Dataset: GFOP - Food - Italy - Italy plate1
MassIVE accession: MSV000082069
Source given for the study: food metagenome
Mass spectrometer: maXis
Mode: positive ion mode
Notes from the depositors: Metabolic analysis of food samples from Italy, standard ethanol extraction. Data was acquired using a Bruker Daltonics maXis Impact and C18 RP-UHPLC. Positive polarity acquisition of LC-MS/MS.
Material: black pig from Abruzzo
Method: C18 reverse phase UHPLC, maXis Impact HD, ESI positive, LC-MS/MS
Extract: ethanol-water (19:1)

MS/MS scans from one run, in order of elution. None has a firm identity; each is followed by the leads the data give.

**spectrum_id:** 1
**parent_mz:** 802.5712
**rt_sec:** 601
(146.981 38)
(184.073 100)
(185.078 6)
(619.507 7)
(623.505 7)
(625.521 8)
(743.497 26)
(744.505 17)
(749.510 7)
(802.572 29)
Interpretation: Tentative composition C45H82NNaO7P+. (p = 0.51).
Peak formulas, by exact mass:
  146.981: C2H5NaO4P+
  623.505: C41H67O4+
  625.521: C41H69O4+
  743.497: C42H73NaO7P+ (loss of C3H9N)
  744.505: C42H74NaO7P+•
  802.572: C45H82NNaO7P+ (precursor)

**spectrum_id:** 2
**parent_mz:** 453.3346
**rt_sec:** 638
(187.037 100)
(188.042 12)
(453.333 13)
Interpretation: Tentative composition C28H46NaO3+. Another ion of the same compound would help confirm this. (p = 0.70).
Peak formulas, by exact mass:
  187.037: C9H8NaO3+
  453.333: C28H46NaO3+ (precursor)

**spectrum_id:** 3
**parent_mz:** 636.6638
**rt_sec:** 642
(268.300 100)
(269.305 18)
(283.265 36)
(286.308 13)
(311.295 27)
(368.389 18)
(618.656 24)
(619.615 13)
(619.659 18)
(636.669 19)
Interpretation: Tentative composition C42H86NO2+. (p = 0.78).
Possible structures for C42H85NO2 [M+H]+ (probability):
  N-(1-hydroxyoctadecan-2-yl)tetracosanamide, CCCCCCCCCCCCCCCCCCCCCCCC(=O)NC(CO)CCCCCCCCCCCCCCCC 13%
  N-[(2S,3R)-3-hydroxyoctadecan-2-yl]tetracosanamide, CCCCCCCCCCCCCCCCCCCCCCCC(=O)NC(C)C(O)CCCCCCCCCCCCCCC 13%
  other 74%
Peak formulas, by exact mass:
  268.300: C18H38N+
  283.265: C18H35O2+
  311.295: C20H39O2+
  368.389: C24H50NO+
  618.656: C42H84NO+ (loss of H2O)
  636.669: C42H86NO2+ (precursor)

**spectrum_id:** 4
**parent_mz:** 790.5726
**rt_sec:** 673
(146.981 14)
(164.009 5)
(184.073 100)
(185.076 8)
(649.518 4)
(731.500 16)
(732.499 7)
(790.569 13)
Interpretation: Tentative composition C44H82NNaO7P+. Likely class: Glycerophospholipids. (p = 0.74).
Peak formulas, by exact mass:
  146.981: C2H5NaO4P+
  164.009: C2H8NNaO4P+
  731.500: C41H73NaO7P+ (loss of C3H9N)
  790.569: C44H82NNaO7P+ (precursor)

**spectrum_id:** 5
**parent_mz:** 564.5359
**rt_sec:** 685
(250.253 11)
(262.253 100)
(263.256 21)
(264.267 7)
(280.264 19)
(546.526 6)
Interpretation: A weak lead: Cer 36:2;O2, C36H69NO3, [M+H]+. (p = 0.68).
Peak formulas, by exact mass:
  250.253: C17H32N+
  262.253: C18H32N+
  280.264: C18H34NO+
  546.526: C36H68NO2+ (loss of H2O)

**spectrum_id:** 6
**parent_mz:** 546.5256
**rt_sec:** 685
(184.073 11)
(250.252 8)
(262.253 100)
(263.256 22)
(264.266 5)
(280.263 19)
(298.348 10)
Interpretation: A weak lead: Cer 36:2;O2, C36H69NO3, [M+H-H2O]+. (p = 0.61).
Peak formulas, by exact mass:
  250.252: C17H32N+
  262.253: C18H32N+
  280.263: C18H34NO+
  298.348: C20H44N+

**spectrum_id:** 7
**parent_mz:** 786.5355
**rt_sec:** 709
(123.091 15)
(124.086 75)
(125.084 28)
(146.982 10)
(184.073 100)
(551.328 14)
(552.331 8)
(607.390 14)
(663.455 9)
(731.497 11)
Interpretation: Small ions: 124.086 C6H10N3+, 123.091 C7H11N2+. No formula scored well. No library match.

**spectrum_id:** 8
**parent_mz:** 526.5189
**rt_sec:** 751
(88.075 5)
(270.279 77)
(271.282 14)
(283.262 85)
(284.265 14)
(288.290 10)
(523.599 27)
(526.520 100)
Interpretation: Tentative composition C33H68NO3+. The call may need more than this one scan. (p = 0.72).
Peak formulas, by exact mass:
  88.075: C4H10NO+
  270.279: C17H36NO+
  283.262: C18H35O2+
  288.290: C17H38NO2+
  526.520: C33H68NO3+ (precursor)
